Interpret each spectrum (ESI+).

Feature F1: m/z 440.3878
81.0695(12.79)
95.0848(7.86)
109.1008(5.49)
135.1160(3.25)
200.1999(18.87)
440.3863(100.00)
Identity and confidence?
Ion formula C30H50NO+; adduct and structure open. This scan alone may not settle the call. Retention 1240 s.
Ranked candidates for C30H49NO [M+H]+: CC(C)=CCCC(C)C1CCC2(C)C3=C(CCC12C)C1(C)CCC(=NO)C(C)(C)C1CC3, p=10%; CC1=C2CC3C(CCC4CC(C)CCC43C)C2CCC2(C1)OC1CC(C)CN(C)C1C2C, p=7%; C=C(C)C1CCC2(C=N)CCC3(C)C(CCC4C5(C)CCC(O)C(C)(C)C5CCC43C)C12, p=5%; not listed, p=78%
Peaks: 81.0695 C6H9+; 95.0848 C7H11+; 109.1008 C8H13+; 135.1160 C10H15+; 200.1999 C12H26NO+; 440.3863 C30H50NO+ precursor

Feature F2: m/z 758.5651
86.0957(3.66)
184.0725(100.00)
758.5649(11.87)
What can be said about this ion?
Probably PC 34:2, C42H80NO8P, as [M+H]+. Retention 1241 s.

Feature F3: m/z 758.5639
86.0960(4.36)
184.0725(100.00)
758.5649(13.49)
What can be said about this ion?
Probably PC 34:2, C42H80NO8P, as [M+H]+. Retention 1242 s.
Peaks: 86.0960 C5H12N+; 758.5649 C42H81NO8P+ precursor

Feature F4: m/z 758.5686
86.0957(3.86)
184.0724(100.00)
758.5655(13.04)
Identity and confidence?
Probably PC 34:2, C42H80NO8P, as [M+H]+. Retention 1243 s.

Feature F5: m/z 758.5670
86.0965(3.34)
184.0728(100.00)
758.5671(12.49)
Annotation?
Probably PC 34:2, C42H80NO8P, as [M+H]+. Retention 1246 s.

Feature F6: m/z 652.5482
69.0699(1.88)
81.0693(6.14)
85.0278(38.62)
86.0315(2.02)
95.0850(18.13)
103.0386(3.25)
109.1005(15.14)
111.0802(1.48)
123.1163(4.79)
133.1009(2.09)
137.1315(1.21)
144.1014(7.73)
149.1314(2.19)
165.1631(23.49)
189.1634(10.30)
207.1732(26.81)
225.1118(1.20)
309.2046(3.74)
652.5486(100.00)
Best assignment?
Ion formula probably C39H74NO6+. This scan alone may not settle the call. Retention 1263 s.
Peaks: 69.0699 C5H9+; 81.0693 C6H9+; 85.0278 C4H5O2+; 95.0850 C7H11+; 103.0386 C4H7O3+; 109.1005 C8H13+; 123.1163 C9H15+; 133.1009 C10H13+; 144.1014 C7H14NO2+; 149.1314 C11H17+; 165.1631 C12H21+; 189.1634 C14H21+; 207.1732 C14H23O+; 309.2046 C18H29O4+; 652.5486 C39H74NO6+ precursor

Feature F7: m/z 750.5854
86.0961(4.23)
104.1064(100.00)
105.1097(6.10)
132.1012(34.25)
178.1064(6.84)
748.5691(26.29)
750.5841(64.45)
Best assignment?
Likely formula C44H79NO8 ([M+H]+, ion C44H80NO8+). Retention 1275 s.
Peaks: 86.0961 C5H12N+; 104.1064 C5H14NO+; 132.1012 C6H14NO2+; 178.1064 C7H16NO4+; 750.5841 C44H80NO8+ precursor

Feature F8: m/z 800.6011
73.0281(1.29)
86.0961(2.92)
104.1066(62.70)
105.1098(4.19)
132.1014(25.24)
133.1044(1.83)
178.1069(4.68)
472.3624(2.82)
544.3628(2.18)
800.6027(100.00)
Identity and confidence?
Ion formula probably C48H82NO8+. Retention 1300 s.
Peaks: 86.0961 C5H12N+; 104.1066 C5H14NO+; 132.1014 C6H14NO2+; 178.1069 C7H16NO4+; 472.3624 C26H50NO6+; 800.6027 C48H82NO8+ precursor

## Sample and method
Sample origin: Orbicella faveolata
MS platform: impact II
Preparation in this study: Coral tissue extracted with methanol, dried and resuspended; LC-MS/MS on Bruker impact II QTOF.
Setting: ECA
Treatment: amoxicillin and epoxy
Time: Fall
Material: coral tissue extract
Health: healthy (SCTLD absent)
Study: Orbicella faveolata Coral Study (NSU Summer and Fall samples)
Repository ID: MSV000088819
